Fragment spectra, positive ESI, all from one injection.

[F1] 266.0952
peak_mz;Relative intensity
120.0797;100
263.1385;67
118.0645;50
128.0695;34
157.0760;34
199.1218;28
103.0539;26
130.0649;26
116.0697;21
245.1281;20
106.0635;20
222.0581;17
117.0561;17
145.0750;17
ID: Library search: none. No formula scored well. RT 222 s.

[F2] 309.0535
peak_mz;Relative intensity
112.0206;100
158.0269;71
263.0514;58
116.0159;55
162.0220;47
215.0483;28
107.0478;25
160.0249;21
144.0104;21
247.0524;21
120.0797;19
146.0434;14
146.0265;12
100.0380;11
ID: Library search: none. Candidate ion formulas, none certain: C10H17N2O5S2+ (score 0.13, explains 97%). RT 228 s.

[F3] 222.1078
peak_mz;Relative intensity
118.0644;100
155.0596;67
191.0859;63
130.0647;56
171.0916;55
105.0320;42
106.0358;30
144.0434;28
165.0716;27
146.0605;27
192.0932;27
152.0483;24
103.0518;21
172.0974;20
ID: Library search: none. No formula scored well. RT 293 s.

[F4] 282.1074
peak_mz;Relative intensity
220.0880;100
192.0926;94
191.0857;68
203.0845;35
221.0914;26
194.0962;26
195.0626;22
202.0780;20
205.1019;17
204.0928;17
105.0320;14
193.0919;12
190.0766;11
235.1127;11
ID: Probably not a sample metabolite as such: calcium adduct ion, CaC12H22N2OS+. Estimated probability 0.64. RT 401 s.

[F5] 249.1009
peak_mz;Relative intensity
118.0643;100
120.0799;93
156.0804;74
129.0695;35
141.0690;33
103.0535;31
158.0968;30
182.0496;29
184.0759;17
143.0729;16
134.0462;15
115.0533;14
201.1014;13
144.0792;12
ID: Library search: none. Candidate ion formulas, none certain: C16H13N2O+ (score 0.82, explains 88%). If right, neutral C16H12N2O, [M+H]+. Assuming C16H13N2O+: peaks explained: 184.0759 C12H10NO+, 156.0804 C11H10N+, 141.0690 C11H9+, 129.0695 C10H9+, 118.0643 C8H8N+, 115.0533 C9H7+, 103.0535 C8H7+. RT 410 s.

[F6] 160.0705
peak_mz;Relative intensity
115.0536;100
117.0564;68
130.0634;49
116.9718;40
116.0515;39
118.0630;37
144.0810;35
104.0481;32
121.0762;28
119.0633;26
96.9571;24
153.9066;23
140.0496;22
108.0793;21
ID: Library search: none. No formula scored well. RT 305 s.

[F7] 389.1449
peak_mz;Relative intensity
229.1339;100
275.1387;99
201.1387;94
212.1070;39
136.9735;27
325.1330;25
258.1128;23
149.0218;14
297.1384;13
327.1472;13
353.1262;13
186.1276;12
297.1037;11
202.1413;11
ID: Probably not a sample metabolite as such: iron adduct ion, FeC16H31NO6+. A better scan would help confirm this. Estimated probability 0.83. RT 405 s.

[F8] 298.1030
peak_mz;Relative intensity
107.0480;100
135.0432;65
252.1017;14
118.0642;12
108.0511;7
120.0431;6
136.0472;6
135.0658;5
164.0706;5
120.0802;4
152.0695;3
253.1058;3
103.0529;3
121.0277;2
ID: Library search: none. Candidate ion formulas, none certain: C17H16NO4+ (score 0.16, explains 85%); C12H16N3O6+ (score 0.09, explains 93%). RT 387 s.

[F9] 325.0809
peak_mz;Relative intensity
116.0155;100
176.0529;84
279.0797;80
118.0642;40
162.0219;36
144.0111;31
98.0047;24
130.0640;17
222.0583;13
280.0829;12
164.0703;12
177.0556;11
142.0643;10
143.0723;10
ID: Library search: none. No formula scored well. RT 308 s.

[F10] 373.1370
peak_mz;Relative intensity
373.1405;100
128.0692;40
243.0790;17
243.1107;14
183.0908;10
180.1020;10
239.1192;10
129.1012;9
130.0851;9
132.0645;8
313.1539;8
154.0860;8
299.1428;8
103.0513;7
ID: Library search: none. Candidate ion formulas, none certain: C19H21N2O6+ (score 0.49, explains 91%). Fragments with one fitting formula: 132.0645 C5H10NO3+. RT 225 s.

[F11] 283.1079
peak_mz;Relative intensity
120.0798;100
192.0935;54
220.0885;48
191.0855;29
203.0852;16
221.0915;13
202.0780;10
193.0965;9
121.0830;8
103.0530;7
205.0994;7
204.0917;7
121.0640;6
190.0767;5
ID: Reads as metal adduct ion. Estimated probability 0.52. RT 420 s.

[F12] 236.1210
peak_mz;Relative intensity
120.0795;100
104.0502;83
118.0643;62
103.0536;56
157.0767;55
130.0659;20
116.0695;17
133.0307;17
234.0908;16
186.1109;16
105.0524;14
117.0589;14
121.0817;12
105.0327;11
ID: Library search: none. Candidate ion formulas, none certain: C12H18N3S+ (score 0.25, explains 63%). Fragments with one fitting formula: 116.0695 C5H10NO2+. RT 326 s.

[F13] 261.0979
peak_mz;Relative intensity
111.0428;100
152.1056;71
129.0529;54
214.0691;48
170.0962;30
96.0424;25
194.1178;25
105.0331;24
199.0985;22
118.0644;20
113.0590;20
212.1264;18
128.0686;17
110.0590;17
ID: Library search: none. Candidate ion formulas, none certain: C10H18N2O4P+ (score 0.13, explains 81%). RT 298 s.

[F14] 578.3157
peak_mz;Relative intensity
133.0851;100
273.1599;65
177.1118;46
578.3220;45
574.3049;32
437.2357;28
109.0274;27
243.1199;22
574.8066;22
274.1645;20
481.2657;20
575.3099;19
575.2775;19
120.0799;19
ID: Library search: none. Candidate ion formulas, none certain: C27H48NO12+ (score 0.11, explains 77%). RT 343 s.

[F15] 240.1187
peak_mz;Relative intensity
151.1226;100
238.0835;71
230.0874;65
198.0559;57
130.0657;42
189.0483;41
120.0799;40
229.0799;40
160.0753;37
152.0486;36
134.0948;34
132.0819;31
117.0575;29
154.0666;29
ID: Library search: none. No formula scored well. Fragments with one fitting formula: 151.1226 C9H15N2+. RT 325 s.

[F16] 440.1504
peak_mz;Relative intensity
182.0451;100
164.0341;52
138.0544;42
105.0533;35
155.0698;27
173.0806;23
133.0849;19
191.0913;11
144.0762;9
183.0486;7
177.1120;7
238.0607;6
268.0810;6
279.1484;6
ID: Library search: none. Candidate ion formulas, none certain: C19H26N3O7S+ (score 0.16, explains 98%). Fragments with one fitting formula: 105.0533 C4H9O3+. RT 338 s.

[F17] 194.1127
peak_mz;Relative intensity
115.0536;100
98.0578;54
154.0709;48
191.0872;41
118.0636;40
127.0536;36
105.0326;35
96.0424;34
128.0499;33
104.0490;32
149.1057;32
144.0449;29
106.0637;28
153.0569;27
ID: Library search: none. No formula scored well. RT 292 s.

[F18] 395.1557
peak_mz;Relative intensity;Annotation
120.0793;100;C8H10N+
378.1322;75;C22H20NO5+ (NH3 lost)
216.0999;54;C13H14NO2+ (C9H9NO3 lost)
393.1839;51;
131.0499;47;C9H7O+
250.0864;42;C16H12NO2+ (C6H11NO3 lost)
194.0964;42;C14H12N+
149.0218;41;C8H5O3+
285.1375;37;C20H17N2+ (C2H6O5 lost)
144.0419;32;C9H6NO+
105.0331;31;C7H5O+
132.0633;29;C5H10NO3+
175.0788;29;
170.0981;28;
ID: Ion formula probably C22H23N2O5+. Estimated probability 0.58. RT 336 s.
Ranked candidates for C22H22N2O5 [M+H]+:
- 0.21 COC(=O)C1(CO)NC(c2ccc(C)cc2)C2C(=O)N(c3ccccc3)C(=O)C21
- 0.05 COC(=O)C1(CO)NC(c2ccccc2C)C2C(=O)N(c3ccccc3)C(=O)C21
- 0.74 other

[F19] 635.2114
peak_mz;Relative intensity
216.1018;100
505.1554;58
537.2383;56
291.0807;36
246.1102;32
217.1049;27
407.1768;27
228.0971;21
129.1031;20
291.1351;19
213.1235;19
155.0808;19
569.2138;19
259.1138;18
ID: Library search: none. No formula scored well. Mass differences fit H3PO4 to 537.2383. Fragments with one fitting formula: 129.1031 C6H13N2O+. RT 257 s.

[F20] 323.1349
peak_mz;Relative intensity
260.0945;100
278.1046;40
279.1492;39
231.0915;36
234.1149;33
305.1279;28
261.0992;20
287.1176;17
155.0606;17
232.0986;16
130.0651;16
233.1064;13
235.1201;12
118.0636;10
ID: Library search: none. Candidate ion formulas, none certain: C19H19N2O3+ (score 0.67, explains 97%). If right, neutral C19H18N2O3, [M+H]+. Assuming C19H19N2O3+: fragment formulas: 305.1279 C19H17N2O2+, 287.1176 C19H15N2O+, 279.1492 C18H19N2O+, 233.1064 C16H13N2+, 231.0915 C16H11N2+, 155.0606 C10H7N2+, 130.0651 C9H8N+, 118.0636 C8H8N+. RT 292 s.

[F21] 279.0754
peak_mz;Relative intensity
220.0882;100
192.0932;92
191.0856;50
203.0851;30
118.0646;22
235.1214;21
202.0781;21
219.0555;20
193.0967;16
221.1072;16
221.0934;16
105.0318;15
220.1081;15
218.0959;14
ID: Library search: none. No formula scored well. Mass differences fit C2H4O2 to 219.0555. RT 313 s.

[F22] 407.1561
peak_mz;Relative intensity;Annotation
200.1073;100;C13H14NO+
172.0757;64;C11H10NO+
363.1703;62;C22H23N2O3+ (CO2 lost)
317.1648;48;C21H21N2O+ (C2H2O4 lost)
105.0323;31;C7H5O+
244.0971;27;C14H14NO3+ (C9H9NO2 lost)
144.0797;18;
136.0745;17;C8H10NO+
196.1132;14;C14H14N+
172.1115;14;C12H14N+
211.1231;12;C14H15N2+ (C9H8O5 lost)
201.1107;11;
364.1746;10;
198.0907;10;C13H12NO+
ID: Ion formula probably C23H23N2O5+. Estimated probability 0.58. RT 362 s.
Ranked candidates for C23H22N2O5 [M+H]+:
- 0.11 Cc1oc(-c2ccccc2)nc1CCCOc1ccc(CC2C(=O)NOC2=O)cc1 (in silico)
- 0.05 Cc1oc(-c2ccccc2)nc1CCCOc1ccc(CC2OC(=O)NC2=O)cc1
- 0.84 other

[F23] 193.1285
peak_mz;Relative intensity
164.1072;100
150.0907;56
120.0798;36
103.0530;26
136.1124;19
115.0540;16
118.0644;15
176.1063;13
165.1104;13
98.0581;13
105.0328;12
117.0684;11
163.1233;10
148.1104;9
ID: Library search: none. No formula scored well. RT 267 s.

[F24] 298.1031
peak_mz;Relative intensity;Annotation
206.0966;100;C15H12N+ (H5NaO4 lost)
103.0532;40;C8H7+ (C7H10NNaO4 lost)
135.0672;32;
131.0485;29;C9H7O+ (C6H10NNaO3 lost)
134.0593;21;C8H8NO+ (C7H9NaO3 lost)
179.0857;21;C14H11+ (CH6NNaO4 lost)
106.0639;19;
170.0963;19;C12H12N+ (C3H5NaO4 lost)
252.1017;17;
207.1001;15;
211.1227;13;
105.0322;11;
96.0796;10;
178.0781;10;
ID: Ion formula probably C15H17NNaO4+. Another ion of the same compound would help confirm this. Estimated probability 0.51. RT 272 s.

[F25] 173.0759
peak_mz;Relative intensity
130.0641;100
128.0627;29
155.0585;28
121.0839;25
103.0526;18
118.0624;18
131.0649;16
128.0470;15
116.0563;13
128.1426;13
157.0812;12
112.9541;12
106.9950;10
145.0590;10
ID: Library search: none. No formula scored well. Fragments with one fitting formula: 121.0839 C5H13O3+. RT 455 s.

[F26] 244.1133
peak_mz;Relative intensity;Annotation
138.0906;100;C8H12NO+ (C3H6O4 lost)
140.1061;82;C8H14NO+ (C3H4O4 lost)
225.1026;71;
180.1016;64;C10H14NO2+ (CH2O2 + H2O lost)
134.0956;55;C9H12N+ (C2H6O5 lost)
96.0430;31;C5H6NO+ (C6H12O4 lost)
152.1060;20;C9H14NO+ (C2H4O4 lost)
198.1115;19;C10H16NO3+ (CH2O2 lost)
113.0590;16;C6H9O2+ (C5H9NO3 lost)
124.0746;15;C7H10NO+ (C4H8O4 lost)
117.0537;15;C5H9O3+ (C6H9NO2 lost)
110.0584;14;C6H8NO+ (C5H10O4 lost)
111.0432;14;C6H7O2+ (C5H11NO3 lost)
155.0601;13;
ID: Ion formula probably C11H18NO5+. The call may need more than this one scan. Estimated probability 0.67. RT 221 s.

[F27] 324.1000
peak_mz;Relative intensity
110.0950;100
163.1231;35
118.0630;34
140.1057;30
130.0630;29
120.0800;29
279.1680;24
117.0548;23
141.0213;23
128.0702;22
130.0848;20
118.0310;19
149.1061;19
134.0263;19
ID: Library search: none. Candidate ion formulas, none certain: C14H18N3O4S+ (score 0.42, explains 87%). RT 260 s.

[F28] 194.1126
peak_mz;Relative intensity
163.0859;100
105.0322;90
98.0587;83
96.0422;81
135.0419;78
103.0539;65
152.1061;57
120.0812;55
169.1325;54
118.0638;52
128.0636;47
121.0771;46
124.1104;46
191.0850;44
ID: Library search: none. No formula scored well. RT 324 s.

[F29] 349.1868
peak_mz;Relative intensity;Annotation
220.1122;100;C16H14N+ (C6H11NO2 lost)
349.1906;54;C22H25N2O2+ precursor
120.0796;40;C8H10N+
304.1699;30;C21H22NO+ (CH3NO lost)
286.1585;17;C21H20N+ (CH5NO2 lost)
221.1163;14;
239.0266;12;
155.9747;12;
333.0709;9;
118.0641;9;C8H8N+
288.1763;9;C21H22N+ (CH3NO2 lost)
219.1040;8;
204.1391;8;C13H18NO+ (C9H7NO lost)
232.1133;8;C17H14N+ (C5H11NO2 lost)
ID: Ion formula probably C22H25N2O2+. Estimated probability 0.63. RT 430 s.

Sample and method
Organism: Photorhabdus or Xenorhabdus
Instrument: impact
Preparation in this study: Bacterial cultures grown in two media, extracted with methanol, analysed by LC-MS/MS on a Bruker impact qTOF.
Material: bacterial culture extract
Extract: methanol
Method: Bruker impact qTOF LC-MS/MS
Data set: PhotoXeno Thai screen
Tags: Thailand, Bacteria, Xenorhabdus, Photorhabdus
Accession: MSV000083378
